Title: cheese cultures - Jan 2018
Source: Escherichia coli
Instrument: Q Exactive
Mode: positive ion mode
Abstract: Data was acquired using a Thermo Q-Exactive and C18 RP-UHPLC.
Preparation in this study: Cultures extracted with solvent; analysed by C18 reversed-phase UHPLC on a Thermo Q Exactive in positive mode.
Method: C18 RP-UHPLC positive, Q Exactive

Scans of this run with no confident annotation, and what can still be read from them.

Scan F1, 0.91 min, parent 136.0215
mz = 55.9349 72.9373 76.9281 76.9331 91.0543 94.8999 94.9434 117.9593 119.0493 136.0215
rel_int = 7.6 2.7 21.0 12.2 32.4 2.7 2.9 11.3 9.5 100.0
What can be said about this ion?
Likely inorganic or metal-containing ion.

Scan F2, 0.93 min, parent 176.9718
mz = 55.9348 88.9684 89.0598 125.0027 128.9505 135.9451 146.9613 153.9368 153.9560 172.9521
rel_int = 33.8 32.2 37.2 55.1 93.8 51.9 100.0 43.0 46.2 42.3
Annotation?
Likely inorganic or metal-containing ion.

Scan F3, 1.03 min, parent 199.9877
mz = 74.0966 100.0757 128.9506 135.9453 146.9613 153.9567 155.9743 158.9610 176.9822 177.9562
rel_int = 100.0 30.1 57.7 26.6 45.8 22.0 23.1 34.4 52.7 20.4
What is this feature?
Likely inorganic or metal-containing ion.
